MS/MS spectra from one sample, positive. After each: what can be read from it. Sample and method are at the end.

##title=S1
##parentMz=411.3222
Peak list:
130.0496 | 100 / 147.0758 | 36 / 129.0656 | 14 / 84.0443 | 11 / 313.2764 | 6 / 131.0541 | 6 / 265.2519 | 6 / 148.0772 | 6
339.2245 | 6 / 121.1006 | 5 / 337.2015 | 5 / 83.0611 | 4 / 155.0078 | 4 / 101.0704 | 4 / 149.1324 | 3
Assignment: Tentatively the lipid FA 18:1 amide of glutamine (C23H42N2O4, [M+H]+). RT = 7.6 min.
Assigned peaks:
m/z 84.0443 C4H6NO+
m/z 121.1006 C9H13+
m/z 129.0656 C5H9N2O2+
m/z 130.0496 C5H8NO3+
m/z 147.0758 C5H11N2O3+
m/z 265.2519 C18H33O+

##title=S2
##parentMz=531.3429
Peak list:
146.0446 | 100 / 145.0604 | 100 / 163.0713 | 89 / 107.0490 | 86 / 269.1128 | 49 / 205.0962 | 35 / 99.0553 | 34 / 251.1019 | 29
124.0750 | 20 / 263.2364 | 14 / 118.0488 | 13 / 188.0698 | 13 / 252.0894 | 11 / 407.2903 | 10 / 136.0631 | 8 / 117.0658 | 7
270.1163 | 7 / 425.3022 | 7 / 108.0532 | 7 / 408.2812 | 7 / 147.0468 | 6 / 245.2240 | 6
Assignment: Ion formula probably C30H47N2O6+. RT = 7.8 min.
Assigned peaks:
m/z 99.0553 C4H7N2O+
m/z 107.0490 C7H7O+
m/z 117.0658 C4H9N2O2+
m/z 118.0488 C4H8NO3+
m/z 124.0750 C7H10NO+
m/z 145.0604 C5H9N2O3+
m/z 146.0446 C5H8NO4+
m/z 163.0713 C5H11N2O4+
m/z 188.0698 C11H10NO2+
m/z 205.0962 C11H13N2O2+
m/z 251.1019 C12H15N2O4+
m/z 252.0894 C15H12N2O2+•
m/z 263.2364 C18H31O+
m/z 269.1128 C12H17N2O5+
m/z 407.2903 C23H39N2O4+
m/z 425.3022 C23H41N2O5+

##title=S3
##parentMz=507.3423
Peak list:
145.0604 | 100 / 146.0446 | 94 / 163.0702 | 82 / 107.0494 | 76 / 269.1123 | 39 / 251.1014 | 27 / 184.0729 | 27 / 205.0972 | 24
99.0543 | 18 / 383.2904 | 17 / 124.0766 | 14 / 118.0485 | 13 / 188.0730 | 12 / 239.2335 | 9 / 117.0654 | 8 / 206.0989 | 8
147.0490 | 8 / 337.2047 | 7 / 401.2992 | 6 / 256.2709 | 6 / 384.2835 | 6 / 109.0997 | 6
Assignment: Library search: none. Formula: undetermined. By mass alone: 145.0604 C5H9N2O3+, 117.0654 C4H9N2O2+, 107.0494 C7H7O+. RT = 8.1 min

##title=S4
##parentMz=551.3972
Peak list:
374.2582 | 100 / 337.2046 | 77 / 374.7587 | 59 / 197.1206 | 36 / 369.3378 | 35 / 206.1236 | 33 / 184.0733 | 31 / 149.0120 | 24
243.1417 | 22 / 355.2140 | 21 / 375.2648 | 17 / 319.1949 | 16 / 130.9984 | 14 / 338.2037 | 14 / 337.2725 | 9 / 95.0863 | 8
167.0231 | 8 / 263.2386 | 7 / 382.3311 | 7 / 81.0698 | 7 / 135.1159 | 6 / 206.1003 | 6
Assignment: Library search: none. Formula: undetermined. By mass alone: 135.1159 C10H15+, 81.0698 C6H9+. RT = 8.2 min

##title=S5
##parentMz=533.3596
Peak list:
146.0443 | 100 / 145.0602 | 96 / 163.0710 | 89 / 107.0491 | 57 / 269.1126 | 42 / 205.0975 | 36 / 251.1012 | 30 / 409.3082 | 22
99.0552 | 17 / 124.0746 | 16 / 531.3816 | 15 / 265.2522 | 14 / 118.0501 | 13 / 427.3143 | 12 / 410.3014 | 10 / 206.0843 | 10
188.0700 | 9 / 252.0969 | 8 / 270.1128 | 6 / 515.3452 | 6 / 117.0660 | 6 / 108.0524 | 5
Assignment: C30H49N2O6+; most likely C30H48N2O6 as [M+H]+. No structure assigned. Class: Carboxylic acids and derivatives. RT = 8.2 min.
Assigned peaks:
m/z 99.0552 C4H7N2O+
m/z 107.0491 C7H7O+
m/z 117.0660 C4H9N2O2+
m/z 118.0501 C4H8NO3+
m/z 124.0746 C7H10NO+
m/z 145.0602 C5H9N2O3+
m/z 146.0443 C5H8NO4+
m/z 163.0710 C5H11N2O4+
m/z 188.0700 C11H10NO2+
m/z 205.0975 C11H13N2O2+
m/z 251.1012 C12H15N2O4+
m/z 265.2522 C18H33O+
m/z 269.1126 C12H17N2O5+
m/z 270.1128 C16H16NO3+
m/z 409.3082 C28H41O2+
m/z 410.3014 C24H42O5+•
m/z 427.3143 C23H43N2O5+
m/z 515.3452 C30H47N2O5+ loss of H2O

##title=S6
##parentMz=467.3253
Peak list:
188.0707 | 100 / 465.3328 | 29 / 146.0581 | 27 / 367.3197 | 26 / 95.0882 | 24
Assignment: Likely the lipid FA 18:2 amide of tryptophan (C29H42N2O3, [M+H]+). RT = 8.4 min

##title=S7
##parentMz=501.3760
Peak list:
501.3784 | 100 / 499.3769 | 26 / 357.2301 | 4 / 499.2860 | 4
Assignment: Ion formula probably C26H54NaO7+. Another ion of the same compound would help confirm this. RT = 8.6 min

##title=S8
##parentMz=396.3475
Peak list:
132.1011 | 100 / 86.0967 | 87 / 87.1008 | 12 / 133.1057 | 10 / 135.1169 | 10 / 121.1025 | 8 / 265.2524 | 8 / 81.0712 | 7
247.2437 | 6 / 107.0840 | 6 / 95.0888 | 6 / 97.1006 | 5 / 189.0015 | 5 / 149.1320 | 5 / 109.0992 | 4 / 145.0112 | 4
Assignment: Likely the lipid FA 18:1 amide of leucine (C24H45NO3, [M+H]+). RT = 9.0 min.
Assigned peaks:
m/z 86.0967 C5H12N+
m/z 97.1006 C7H13+
m/z 132.1011 C6H14NO2+
m/z 135.1169 C10H15+
m/z 149.1320 C11H17+
m/z 265.2524 C18H33O+

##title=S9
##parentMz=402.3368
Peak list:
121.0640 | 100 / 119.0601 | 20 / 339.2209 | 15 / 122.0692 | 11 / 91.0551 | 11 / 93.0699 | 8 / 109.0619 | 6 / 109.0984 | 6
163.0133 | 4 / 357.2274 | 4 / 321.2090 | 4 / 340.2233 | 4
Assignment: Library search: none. Formula candidates: C26H44NO2+ (score 0.46, explains 31%). By mass alone: 119.0601 C7H7N2+, 93.0699 C7H9+. RT = 9.5 min

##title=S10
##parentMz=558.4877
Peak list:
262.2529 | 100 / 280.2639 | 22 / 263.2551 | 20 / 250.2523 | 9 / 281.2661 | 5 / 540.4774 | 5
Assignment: C36H64NO3+; most likely C36H63NO3 as [M+H]+. No structure assigned. Class: Fatty Acyls. RT = 10.4 min.
Assigned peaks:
m/z 250.2523 C17H32N+
m/z 262.2529 C18H32N+
m/z 280.2639 C18H34NO+
m/z 540.4774 C36H62NO2+ loss of H2O

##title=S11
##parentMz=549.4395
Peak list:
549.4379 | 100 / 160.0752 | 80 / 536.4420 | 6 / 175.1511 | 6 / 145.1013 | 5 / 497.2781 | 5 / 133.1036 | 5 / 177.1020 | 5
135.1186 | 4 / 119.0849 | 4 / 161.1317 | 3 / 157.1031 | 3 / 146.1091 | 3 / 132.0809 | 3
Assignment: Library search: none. Formula: undetermined. By mass alone: 145.1013 C11H13+, 119.0849 C9H11+. RT = 10.5 min

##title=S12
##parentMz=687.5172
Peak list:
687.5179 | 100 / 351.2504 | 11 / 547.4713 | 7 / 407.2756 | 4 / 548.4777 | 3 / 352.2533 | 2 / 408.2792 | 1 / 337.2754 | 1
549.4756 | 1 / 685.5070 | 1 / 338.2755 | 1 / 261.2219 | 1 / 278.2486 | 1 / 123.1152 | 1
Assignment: Ion formula probably C40H72NaO7+. Another ion of the same compound would help confirm this. RT = 10.6 min.
Assigned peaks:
m/z 261.2219 C18H29O+
m/z 351.2504 C19H36NaO4+
m/z 407.2756 C22H40NaO5+
m/z 687.5179 C40H72NaO7+ (precursor)

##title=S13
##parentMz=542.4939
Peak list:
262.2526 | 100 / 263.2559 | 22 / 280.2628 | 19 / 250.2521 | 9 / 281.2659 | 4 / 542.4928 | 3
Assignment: Tentatively the lipid Cer 36:4;O2 (C36H65NO3, [M+H-H2O]+). RT = 10.6 min.
Assigned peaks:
m/z 250.2521 C17H32N+
m/z 262.2526 C18H32N+
m/z 280.2628 C18H34NO+
m/z 542.4928 C36H64NO2+ (precursor)

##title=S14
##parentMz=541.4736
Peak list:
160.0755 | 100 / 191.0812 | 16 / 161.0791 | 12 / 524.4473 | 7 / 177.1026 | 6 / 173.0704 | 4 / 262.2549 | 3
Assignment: [M+H]+ of C35H60N2O2; probably N-[2-(5-hydroxy-1H-indol-3-yl)ethyl]pentacosanamide, CCCCCCCCCCCCCCCCCCCCCCCCC(=O)NCCc1c[nH]c2ccc(O)cc12 or a near isomer. Class: Indoles and derivatives. RT = 10.8 min.
Possible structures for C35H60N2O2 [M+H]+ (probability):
N-[2-(5-hydroxy-1H-indol-3-yl)ethyl]pentacosanamide, CCCCCCCCCCCCCCCCCCCCCCCCC(=O)NCCc1c[nH]c2ccc(O)cc12: 0.81
not listed: 0.19
Assigned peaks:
m/z 160.0755 C10H10NO+
m/z 173.0704 C10H9N2O+
m/z 177.1026 C10H13N2O+
m/z 191.0812 C10H11N2O2+
m/z 524.4473 C35H58NO2+ loss of NH3

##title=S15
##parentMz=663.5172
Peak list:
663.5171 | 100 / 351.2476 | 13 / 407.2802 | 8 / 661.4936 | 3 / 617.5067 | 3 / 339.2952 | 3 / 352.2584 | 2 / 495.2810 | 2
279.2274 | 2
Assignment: Ion formula probably C38H72NaO7+. Another ion of the same compound would help confirm this. RT = 10.9 min

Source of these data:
Source given for the study: food metagenome
Acquired on: maXis
Preparation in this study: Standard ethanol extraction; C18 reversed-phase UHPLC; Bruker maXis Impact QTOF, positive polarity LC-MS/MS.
Study design: Global FoodOmics survey of grain, nut, seed and legume foods, each extracted with ethanol and profiled by untargeted LC-MS/MS. The runs compare food types; no intervention is applied.
Extract: ethanol
Method: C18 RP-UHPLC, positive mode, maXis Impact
Project: GFOP - Food - Plate11 grain nut
